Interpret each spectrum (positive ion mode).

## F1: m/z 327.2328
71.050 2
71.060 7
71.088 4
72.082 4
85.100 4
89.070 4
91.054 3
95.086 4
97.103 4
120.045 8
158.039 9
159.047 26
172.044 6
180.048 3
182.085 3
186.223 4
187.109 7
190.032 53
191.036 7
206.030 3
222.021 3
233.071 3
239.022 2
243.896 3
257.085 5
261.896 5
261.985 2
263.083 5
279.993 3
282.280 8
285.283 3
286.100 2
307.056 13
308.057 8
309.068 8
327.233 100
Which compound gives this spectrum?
Tentative composition C17H36NaO2S+. A better scan would help confirm this. tR 1629 s.

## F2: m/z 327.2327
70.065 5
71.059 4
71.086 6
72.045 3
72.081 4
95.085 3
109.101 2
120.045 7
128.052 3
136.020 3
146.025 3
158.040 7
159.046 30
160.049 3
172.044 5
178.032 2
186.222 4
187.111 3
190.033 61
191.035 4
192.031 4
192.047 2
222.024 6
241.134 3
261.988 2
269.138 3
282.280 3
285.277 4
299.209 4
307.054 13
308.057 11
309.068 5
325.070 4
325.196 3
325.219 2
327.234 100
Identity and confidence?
Tentative composition C17H36NaO2S+. A better scan would help confirm this. tR 1630 s.

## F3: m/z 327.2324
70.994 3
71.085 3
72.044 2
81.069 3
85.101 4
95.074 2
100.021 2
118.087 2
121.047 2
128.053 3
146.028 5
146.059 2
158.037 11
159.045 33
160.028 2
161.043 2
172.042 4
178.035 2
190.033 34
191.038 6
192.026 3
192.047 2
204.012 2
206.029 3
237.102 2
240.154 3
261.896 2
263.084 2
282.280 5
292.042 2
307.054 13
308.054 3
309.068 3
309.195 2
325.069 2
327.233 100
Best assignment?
Tentative composition C17H36NaO2S+. A better scan would help confirm this. tR 1631 s.

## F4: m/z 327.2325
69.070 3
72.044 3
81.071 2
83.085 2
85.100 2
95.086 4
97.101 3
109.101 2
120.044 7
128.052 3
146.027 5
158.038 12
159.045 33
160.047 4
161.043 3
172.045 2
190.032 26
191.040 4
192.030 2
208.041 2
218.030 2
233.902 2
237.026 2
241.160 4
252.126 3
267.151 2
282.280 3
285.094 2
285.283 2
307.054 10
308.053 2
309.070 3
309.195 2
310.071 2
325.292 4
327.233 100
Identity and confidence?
Tentative composition C17H36NaO2S+. A better scan would help confirm this. tR 1633 s.

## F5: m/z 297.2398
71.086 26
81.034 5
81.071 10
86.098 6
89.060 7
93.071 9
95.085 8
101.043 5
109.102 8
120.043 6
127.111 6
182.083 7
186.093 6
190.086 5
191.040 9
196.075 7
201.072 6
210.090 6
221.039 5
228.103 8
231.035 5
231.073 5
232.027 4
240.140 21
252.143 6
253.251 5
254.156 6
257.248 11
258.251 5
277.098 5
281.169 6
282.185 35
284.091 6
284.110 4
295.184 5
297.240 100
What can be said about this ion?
Mass differences fit CO2 to 253.251. By mass alone: 89.060 C4H9O2+, 81.071 C6H9+, 71.086 C5H11+. tR 1641 s.

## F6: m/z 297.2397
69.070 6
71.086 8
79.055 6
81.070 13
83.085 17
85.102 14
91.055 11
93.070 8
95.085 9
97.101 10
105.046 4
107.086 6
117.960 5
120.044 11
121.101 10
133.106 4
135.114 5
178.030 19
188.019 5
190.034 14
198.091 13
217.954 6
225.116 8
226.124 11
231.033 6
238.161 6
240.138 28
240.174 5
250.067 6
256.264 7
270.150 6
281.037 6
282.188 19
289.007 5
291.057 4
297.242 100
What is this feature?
By mass alone: 97.101 C7H13+, 93.070 C7H9+, 91.055 C7H7+, 85.102 C6H13+, 83.085 C6H11+, 81.070 C6H9+, 79.055 C6H7+, 71.086 C5H11+, 69.070 C5H9+. tR 1642 s.

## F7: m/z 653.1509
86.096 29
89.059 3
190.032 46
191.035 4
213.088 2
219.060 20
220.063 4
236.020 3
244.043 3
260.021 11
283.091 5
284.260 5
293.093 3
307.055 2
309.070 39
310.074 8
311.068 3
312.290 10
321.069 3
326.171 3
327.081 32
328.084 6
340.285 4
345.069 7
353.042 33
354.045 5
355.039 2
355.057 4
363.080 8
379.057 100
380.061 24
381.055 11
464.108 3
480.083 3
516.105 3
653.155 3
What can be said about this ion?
Tentative composition C34H29N4O6S2+. (p = 0.61). tR 1643 s.
Peak formulas, by exact mass: 86.096 = C5H12N+ | 190.032 = C10H8NOS+ | 219.060 = C11H11N2OS+ | 260.021 = C13H10NOS2+ | 653.155 = C34H29N4O6S2+ (precursor)

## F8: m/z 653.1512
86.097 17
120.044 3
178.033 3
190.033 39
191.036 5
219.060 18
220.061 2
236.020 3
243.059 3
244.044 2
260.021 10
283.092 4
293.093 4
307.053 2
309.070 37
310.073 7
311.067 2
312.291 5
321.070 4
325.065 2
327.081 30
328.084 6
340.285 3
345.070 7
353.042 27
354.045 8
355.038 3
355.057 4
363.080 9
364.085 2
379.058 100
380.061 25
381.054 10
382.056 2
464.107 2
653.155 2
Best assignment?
Tentative composition C34H29N4O6S2+. (p = 0.61). tR 1644 s.
Peak formulas, by exact mass: 86.097 = C5H12N+ | 190.033 = C10H8NOS+ | 219.060 = C11H11N2OS+ | 260.021 = C13H10NOS2+ | 653.155 = C34H29N4O6S2+ (precursor)

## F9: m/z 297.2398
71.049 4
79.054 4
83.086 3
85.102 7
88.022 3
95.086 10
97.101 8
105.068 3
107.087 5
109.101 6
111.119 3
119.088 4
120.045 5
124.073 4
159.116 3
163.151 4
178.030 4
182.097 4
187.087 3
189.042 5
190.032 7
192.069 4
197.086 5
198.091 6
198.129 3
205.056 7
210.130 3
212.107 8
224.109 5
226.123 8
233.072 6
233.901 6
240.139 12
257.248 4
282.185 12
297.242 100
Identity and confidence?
By mass alone: 97.101 C7H13+, 95.086 C7H11+, 83.086 C6H11+, 79.054 C6H7+. tR 1644 s.

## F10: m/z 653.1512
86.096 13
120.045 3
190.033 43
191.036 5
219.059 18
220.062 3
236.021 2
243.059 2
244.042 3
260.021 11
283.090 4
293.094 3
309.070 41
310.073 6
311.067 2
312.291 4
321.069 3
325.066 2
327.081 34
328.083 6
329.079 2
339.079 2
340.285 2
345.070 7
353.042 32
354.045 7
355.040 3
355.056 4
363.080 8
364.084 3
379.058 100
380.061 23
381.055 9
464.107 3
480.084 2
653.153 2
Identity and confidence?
Tentative composition C34H29N4O6S2+. (p = 0.61). tR 1645 s.
Peak formulas, by exact mass: 86.096 = C5H12N+ | 190.033 = C10H8NOS+ | 219.059 = C11H11N2OS+ | 260.021 = C13H10NOS2+ | 653.153 = C34H29N4O6S2+ (precursor)

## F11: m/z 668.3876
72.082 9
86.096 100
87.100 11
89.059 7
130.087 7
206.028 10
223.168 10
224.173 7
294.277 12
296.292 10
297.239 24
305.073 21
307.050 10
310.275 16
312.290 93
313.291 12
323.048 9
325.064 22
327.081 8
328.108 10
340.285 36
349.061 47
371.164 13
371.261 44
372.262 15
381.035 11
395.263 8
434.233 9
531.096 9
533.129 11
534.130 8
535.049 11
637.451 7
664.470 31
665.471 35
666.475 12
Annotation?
By mass alone: 130.087 C6H12NO2+, 86.096 C5H12N+. tR 1646 s.

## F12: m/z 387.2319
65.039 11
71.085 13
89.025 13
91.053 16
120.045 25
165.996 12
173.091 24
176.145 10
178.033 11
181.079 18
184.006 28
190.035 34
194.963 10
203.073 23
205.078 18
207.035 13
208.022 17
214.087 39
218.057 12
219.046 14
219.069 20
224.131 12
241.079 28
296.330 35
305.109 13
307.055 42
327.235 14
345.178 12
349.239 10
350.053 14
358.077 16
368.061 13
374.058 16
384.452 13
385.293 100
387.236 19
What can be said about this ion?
By mass alone: 65.039 C5H5+. tR 1657 s.

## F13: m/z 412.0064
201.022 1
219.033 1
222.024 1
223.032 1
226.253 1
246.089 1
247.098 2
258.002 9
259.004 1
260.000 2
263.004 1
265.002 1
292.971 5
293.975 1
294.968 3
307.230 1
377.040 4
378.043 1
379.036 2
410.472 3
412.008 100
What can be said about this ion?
Tentatively Pyonitrin D, Oc1ccccc1-c1nc(-c2nc3c(Cl)cccc3c3c(Cl)c[nH]c23)cs1 or a related isomer (C20H11Cl2N3OS, [M+H]+). Likely class: Quinolines and derivatives. (p = 0.51). tR 1662 s.
Peak formulas, by exact mass: 201.022 = C11H6ClN2+ | 219.033 = C11H8ClN2O+ | 292.971 = C13H7Cl2N2S+ | 377.040 = C20H12ClN3OS+• | 412.008 = C20H12Cl2N3OS+ (precursor)
Possible structures for C20H11Cl2N3OS [M+H]+ (probability): Pyonitrin D, Oc1ccccc1-c1nc(-c2nc3c(Cl)cccc3c3c(Cl)c[nH]c23)cs1 18% | none of these 82%

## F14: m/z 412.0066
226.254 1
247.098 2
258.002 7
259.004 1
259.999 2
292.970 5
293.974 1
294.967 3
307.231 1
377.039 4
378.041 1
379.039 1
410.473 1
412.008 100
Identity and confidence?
Tentatively Pyonitrin D, Oc1ccccc1-c1nc(-c2nc3c(Cl)cccc3c3c(Cl)c[nH]c23)cs1 or a related isomer (C20H11Cl2N3OS, [M+H]+). (p = 0.51). tR 1664 s.
Peak formulas, by exact mass: 292.970 = C13H7Cl2N2S+ | 377.039 = C20H12ClN3OS+• | 412.008 = C20H12Cl2N3OS+ (precursor)
Possible structures for C20H11Cl2N3OS [M+H]+ (probability): Pyonitrin D, Oc1ccccc1-c1nc(-c2nc3c(Cl)cccc3c3c(Cl)c[nH]c23)cs1 19% | none of these 81%

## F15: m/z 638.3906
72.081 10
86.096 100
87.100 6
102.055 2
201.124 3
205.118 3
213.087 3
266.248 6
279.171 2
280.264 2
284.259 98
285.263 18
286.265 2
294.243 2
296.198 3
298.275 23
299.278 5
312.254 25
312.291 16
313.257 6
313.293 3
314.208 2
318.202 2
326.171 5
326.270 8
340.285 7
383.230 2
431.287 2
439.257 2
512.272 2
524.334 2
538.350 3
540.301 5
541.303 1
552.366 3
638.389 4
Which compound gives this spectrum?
By mass alone: 86.096 C5H12N+, 72.081 C4H10N+. tR 1671 s.

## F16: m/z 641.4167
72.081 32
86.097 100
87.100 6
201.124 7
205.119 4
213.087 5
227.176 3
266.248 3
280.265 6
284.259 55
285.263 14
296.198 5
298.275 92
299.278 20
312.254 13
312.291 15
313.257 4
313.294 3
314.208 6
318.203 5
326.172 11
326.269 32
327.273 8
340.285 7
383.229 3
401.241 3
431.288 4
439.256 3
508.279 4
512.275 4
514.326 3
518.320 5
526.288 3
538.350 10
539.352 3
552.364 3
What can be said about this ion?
By mass alone: 86.097 C5H12N+, 72.081 C4H10N+. tR 1675 s.

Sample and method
Organism or sample type: Pseudomonas protegens
MS platform: maXis
Preparation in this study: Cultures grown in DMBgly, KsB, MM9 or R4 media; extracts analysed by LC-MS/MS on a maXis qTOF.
Medium: DMBgly
Strain: Pf5
Study: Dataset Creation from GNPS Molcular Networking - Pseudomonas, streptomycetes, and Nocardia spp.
